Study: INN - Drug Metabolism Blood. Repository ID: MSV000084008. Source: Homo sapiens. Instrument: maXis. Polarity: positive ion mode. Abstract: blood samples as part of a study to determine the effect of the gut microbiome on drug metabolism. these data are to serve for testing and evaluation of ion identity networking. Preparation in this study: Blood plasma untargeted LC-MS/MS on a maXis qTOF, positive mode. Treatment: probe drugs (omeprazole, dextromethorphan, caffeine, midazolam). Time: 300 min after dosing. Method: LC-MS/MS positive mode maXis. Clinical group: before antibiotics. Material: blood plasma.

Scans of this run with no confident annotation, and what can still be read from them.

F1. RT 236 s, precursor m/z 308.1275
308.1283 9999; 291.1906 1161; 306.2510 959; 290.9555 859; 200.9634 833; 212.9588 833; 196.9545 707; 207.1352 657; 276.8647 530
Ion formula C17H19NNaO3+; adduct and structure open. This ion alone may not settle the call.

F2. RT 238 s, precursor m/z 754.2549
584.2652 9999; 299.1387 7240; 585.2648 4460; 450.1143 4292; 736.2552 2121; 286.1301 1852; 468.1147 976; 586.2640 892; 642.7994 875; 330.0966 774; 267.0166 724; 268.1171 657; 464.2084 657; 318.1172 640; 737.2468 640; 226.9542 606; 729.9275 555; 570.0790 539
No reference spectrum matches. Tentative formulas, best first: C34H44NO18+ (84% of fragment height); C27H48NO23+ (87% of fragment height).

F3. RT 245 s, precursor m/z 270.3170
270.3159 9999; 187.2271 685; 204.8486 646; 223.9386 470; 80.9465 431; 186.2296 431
Ion formula C18H40N+; adduct and structure open. This scan alone may not settle the call.

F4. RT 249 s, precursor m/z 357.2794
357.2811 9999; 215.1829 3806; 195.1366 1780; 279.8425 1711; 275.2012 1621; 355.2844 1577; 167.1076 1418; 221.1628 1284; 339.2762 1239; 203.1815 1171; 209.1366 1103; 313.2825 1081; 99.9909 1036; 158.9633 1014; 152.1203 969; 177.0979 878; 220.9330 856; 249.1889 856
Best ion formula, uncertain: C24H37O2+. This scan alone may not settle the call.

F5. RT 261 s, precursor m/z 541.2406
541.2428 9999 "C28H38NaO9+ precursor"; 365.2111 4726; 157.0822 876 "C6H14NaO3+"; 199.0191 821; 288.9372 803; 278.8141 767; 292.1988 712; 522.0817 693; 195.0989 675 "C9H16NaO3+"; 519.0933 638; 512.6176 620; 156.9973 602 "C2H5O8+"; 243.0562 602; 483.4000 602; 184.9042 584; 209.1243 566; 285.0053 566; 367.2162 566
Best ion formula, uncertain: C28H38NaO9+. (p = 0.77)

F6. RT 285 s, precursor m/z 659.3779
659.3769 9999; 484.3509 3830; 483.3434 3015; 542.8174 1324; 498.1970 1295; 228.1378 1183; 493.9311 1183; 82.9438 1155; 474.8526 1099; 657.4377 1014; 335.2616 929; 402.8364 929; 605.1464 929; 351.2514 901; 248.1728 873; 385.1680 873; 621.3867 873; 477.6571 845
Best ion formula, uncertain: C35H56NaO10+.

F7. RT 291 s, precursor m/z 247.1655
124.0874 9999 "C6H10N3+"; 247.1646 1982 "C12H19N6+ precursor"; 125.0891 1952; 206.1396 1141 "C10H16N5+ loss of C2H3N"; 185.1281 1051; 177.9641 1021; 148.1226 961; 194.8662 961; 221.1546 871; 123.8382 601
Best ion formula, uncertain: C12H19N6+. This scan alone may not settle the call. (p = 0.83)

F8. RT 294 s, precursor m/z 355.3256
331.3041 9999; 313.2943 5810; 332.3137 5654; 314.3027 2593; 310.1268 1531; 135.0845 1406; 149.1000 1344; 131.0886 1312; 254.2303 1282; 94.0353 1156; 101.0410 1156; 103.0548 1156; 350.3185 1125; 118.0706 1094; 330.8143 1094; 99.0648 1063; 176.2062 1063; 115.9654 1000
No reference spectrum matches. No formula scored well. Low-mass fragments fit 99.0648 C3H7N4+.

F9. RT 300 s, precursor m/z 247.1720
124.0871 9999; 247.1686 2171 "C16H23O2+ precursor"; 221.1482 1241; 117.0941 730; 188.8752 638; 233.1537 620 "C15H21O2+ loss of CH2"; 161.1314 511 "C12H17+ loss of C4H6O2"; 164.9959 493; 125.9395 475; 119.9736 456; 189.1171 420; 221.0104 365
Best ion formula, uncertain: C16H23O2+. This scan alone may not settle the call. (p = 0.70)

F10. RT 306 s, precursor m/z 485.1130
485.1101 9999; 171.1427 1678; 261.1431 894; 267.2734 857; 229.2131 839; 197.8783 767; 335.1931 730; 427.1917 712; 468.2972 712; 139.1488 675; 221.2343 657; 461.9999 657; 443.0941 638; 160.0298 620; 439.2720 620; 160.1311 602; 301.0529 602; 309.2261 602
Best ion formula, uncertain: C23H21F3N2NaO3S+. This ion alone may not settle the call.

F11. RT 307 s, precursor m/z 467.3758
431.3528 9999 "C28H47O3+ loss of 2 H2O"; 413.3351 2912; 391.3575 2480 "C26H47O2+ loss of C2H4O3"; 449.3534 2329; 403.3596 2051 "C27H47O2+ loss of CH2O2 + H2O"; 432.3646 1924; 404.3677 1570; 263.1950 1544; 147.1156 1240 "C11H15+"; 191.1701 1215; 251.2007 1164 "C16H27O2+"; 414.3532 1164; 201.1655 1063 "C15H21+"; 447.3480 1063; 185.1322 1038 "C14H17+"; 279.2367 1038; 453.0438 1038; 327.9176 1012
Best ion formula, uncertain: C28H51O5+. This scan alone may not settle the call. (p = 0.83)

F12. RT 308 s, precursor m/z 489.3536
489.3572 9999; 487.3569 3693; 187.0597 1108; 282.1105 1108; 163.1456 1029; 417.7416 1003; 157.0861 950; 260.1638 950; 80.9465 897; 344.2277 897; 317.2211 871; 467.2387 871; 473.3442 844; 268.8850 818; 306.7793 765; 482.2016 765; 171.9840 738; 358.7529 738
Best ion formula, uncertain: C30H49O5+. This scan alone may not settle the call.

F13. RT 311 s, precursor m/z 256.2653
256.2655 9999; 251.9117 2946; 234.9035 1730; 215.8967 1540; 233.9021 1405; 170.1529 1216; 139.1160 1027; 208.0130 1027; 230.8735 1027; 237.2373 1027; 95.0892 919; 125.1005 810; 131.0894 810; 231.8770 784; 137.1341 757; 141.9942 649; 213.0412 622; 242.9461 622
Best ion formula, uncertain: C16H34NO+. This scan alone may not settle the call. Much of the strong signal is not assigned to this ion.

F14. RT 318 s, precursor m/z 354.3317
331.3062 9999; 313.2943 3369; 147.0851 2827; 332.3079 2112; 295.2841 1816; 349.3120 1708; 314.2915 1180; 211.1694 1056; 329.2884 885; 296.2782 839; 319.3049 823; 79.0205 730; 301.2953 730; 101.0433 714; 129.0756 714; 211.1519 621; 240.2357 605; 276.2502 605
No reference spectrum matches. No formula scored well.

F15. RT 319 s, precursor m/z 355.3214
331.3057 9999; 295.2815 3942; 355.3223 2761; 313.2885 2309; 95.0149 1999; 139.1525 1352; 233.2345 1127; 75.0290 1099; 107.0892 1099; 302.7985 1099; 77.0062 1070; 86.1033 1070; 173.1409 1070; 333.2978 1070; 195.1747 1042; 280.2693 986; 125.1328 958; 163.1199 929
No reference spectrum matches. No formula scored well. Low-mass fragments fit 125.1328 C9H17+.

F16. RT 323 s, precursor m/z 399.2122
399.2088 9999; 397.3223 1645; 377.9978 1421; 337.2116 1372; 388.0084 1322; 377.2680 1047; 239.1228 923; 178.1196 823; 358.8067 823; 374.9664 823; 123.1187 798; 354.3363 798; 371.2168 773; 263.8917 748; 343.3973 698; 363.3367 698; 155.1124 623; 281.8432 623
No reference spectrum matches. No formula scored well. Mass differences fit CO to 371.2168. Low-mass fragments fit 123.1187 C9H15+.

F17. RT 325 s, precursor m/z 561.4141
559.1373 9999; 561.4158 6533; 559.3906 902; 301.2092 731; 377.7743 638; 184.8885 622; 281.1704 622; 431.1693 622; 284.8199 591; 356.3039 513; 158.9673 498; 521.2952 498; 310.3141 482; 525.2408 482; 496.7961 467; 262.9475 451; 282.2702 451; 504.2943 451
Best ion formula, uncertain: C32H58NaO6+. This scan alone may not settle the call.

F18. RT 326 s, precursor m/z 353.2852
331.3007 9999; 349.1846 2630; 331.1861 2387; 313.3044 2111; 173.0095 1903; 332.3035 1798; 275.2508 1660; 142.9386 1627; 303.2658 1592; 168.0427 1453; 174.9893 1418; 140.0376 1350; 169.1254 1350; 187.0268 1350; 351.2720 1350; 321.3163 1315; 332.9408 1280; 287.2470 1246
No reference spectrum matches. No formula scored well.

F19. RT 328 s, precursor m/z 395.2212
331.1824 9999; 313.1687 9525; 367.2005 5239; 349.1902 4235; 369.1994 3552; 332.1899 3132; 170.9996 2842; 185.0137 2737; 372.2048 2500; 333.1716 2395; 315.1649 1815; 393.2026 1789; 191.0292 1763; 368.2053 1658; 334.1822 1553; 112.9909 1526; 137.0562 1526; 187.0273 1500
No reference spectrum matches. Tentative formulas, best first: C17H35N2O6S+ (86% of fragment height).

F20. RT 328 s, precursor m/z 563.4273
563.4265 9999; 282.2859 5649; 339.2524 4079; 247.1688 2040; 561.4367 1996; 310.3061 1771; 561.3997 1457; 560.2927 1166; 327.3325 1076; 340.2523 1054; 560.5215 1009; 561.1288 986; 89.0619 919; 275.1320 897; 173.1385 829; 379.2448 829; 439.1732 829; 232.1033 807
Best ion formula, uncertain: C32H60NaO6+. This scan alone may not settle the call.

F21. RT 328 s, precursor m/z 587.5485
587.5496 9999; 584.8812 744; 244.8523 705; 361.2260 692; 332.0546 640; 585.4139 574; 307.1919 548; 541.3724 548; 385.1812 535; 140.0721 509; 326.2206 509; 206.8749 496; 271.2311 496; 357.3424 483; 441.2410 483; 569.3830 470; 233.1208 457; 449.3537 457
Ion formula C36H72N2NaO2+; adduct and structure open. This ion alone may not settle the call.

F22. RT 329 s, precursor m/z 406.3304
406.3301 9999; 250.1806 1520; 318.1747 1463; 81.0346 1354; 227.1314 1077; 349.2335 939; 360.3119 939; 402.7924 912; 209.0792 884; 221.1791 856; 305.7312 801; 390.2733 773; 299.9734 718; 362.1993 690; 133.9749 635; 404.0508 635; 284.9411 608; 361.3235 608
Best ion formula, uncertain: C25H44NO3+. This scan alone may not settle the call.

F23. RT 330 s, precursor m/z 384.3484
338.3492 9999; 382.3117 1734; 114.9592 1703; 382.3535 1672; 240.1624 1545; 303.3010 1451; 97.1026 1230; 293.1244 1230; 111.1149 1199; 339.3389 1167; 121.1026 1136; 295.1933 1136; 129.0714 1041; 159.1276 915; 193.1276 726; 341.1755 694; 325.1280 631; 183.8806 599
Best ion formula, uncertain: C23H46NO3+. This scan alone may not settle the call. Much of the strong signal is not assigned to this ion.

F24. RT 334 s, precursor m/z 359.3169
341.3084 9999 "C21H41O3+ loss of H2O"; 267.2696 3711 "C18H35O+ loss of C3H8O3"; 97.1032 3374; 81.0700 1783 "C6H9+"; 268.2767 1157; 111.1203 1108; 167.1794 1060 "C12H23+"; 102.0570 964; 247.2417 915 "C18H31+"; 217.0904 867; 342.3038 819; 334.2397 795; 95.0856 771 "C7H11+"; 137.1332 771 "C10H17+"; 75.0449 747 "C3H7O2+"; 244.9949 747; 137.0179 723; 269.2523 651
A weak lead: MG 18:0, C21H42O4, [M+H]+. (p = 0.58)

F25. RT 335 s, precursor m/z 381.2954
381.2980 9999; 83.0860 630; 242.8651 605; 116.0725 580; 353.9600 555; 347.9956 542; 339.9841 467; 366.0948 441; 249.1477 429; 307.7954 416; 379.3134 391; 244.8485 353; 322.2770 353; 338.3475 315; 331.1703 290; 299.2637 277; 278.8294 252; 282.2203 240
Ion formula C21H42NaO4+; adduct and structure open. This ion alone may not settle the call.
